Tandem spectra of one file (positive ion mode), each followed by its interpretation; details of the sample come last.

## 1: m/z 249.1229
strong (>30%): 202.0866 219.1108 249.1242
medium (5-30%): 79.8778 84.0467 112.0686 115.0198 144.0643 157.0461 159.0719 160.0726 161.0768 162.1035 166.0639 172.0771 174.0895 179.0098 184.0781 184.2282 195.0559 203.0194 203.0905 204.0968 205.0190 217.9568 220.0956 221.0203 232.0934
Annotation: Best ion formula, uncertain: C13H17N2O3+. Eluted at 37 s.
Fragment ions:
249.1242 = C13H17N2O3+ (precursor)
220.0956 = C12H14NO3+
202.0866 = C12H12NO2+
166.0639 = C12H8N+
144.0643 = C6H10NO3+

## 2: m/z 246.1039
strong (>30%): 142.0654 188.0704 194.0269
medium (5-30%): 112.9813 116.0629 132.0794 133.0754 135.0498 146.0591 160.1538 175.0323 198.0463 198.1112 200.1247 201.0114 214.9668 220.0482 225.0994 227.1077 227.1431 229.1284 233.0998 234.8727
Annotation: By mass alone: 142.0654 C10H8N+, 133.0754 C8H9N2+. Formula: undetermined. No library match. Eluted at 122 s.

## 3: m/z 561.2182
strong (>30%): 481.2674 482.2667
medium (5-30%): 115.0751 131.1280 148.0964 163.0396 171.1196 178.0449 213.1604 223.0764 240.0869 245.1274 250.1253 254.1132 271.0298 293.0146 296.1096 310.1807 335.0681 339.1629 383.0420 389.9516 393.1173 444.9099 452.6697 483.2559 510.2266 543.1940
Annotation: By mass alone: 148.0964 C6H14NO3+, 131.1280 C5H15N4+. Formula: undetermined. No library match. Eluted at 156 s.

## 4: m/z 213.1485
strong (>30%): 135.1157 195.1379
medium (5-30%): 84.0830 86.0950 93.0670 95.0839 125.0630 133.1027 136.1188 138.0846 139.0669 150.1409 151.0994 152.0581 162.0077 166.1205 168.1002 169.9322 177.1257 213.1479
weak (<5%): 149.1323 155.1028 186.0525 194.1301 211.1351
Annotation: Likely formula C12H20O3 ([M+H]+, ion C12H21O3+). This scan alone may not settle the call. Eluted at 164 s.
Candidates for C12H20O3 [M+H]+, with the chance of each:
cucurbic acid, CCC=CCC1C(O)CCC1CC(=O)O 0.44
CCC=CCC1CCC(O)C1CC(=O)O 0.04
CCCCCC12OC(=O)CC1CCC2O 0.03
none of these 0.49
Fragment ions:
213.1479 = C12H21O3+ (precursor)
195.1379 = C12H19O2+
149.1323 = C11H17+
135.1157 = C10H15+

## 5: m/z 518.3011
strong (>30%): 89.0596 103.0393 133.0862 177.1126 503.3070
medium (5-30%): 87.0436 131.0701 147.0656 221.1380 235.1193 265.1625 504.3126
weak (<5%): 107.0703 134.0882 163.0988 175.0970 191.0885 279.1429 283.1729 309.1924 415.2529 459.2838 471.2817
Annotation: By mass alone: 133.0862 C6H13O3+, 103.0393 C4H7O3+, 89.0596 C4H9O2+, 87.0436 C4H7O2+. Formula: undetermined. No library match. Eluted at 173 s.

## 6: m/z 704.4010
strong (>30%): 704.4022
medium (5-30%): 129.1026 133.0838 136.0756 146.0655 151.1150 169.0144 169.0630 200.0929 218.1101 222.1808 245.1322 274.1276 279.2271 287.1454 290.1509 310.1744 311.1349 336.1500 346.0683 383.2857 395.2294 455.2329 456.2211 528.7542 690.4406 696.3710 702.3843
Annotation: By mass alone: 136.0756 C8H10NO+, 129.1026 C6H13N2O+. Formula: undetermined. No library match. Eluted at 285 s.

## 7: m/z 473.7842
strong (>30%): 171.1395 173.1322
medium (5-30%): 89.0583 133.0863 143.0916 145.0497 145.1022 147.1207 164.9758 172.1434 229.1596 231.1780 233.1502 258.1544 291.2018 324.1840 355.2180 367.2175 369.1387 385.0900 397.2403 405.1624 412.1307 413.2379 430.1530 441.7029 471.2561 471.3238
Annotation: By mass alone: 173.1322 C13H17+, 143.0916 C5H11N4O+, 133.0863 C6H13O3+. Formula: undetermined. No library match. Eluted at 308 s.

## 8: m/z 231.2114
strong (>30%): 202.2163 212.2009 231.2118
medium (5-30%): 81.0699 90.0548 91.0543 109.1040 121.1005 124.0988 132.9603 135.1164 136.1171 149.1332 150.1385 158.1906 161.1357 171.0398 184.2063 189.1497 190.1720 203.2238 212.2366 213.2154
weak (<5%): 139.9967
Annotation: Ion formula C17H27+; adduct and structure open. This scan alone may not settle the call. Eluted at 313 s.

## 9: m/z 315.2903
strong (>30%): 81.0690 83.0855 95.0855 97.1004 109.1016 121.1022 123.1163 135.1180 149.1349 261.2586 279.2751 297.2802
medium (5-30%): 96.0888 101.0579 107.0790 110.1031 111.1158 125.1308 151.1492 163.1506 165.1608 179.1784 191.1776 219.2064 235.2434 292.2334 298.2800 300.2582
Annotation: Likely formula C19H38O3 ([M+H]+, ion C19H39O3+). Eluted at 392 s.
Fragment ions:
261.2586 = C19H33+
123.1163 = C9H15+
111.1158 = C8H15+
109.1016 = C8H13+
97.1004 = C7H13+
95.0855 = C7H11+
83.0855 = C6H11+
81.0690 = C6H9+

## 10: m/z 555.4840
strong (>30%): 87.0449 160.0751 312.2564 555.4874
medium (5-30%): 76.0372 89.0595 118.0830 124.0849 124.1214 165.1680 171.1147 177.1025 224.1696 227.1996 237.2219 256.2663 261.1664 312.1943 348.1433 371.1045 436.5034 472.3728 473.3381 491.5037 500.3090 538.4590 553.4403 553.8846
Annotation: Best ion formula, uncertain: C33H64NO5+. What was isolated is the M+1 isotope of that ion. Eluted at 575 s.

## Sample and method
Sample origin: Homo sapiens
MS platform: maXis impact HD
Preparation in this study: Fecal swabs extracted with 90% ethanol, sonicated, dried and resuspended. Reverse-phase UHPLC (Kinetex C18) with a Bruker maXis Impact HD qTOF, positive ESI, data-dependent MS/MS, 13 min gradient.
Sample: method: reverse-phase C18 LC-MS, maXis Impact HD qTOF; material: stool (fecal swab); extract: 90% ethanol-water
Dataset: American Gut Phase 1 - Metabolomics
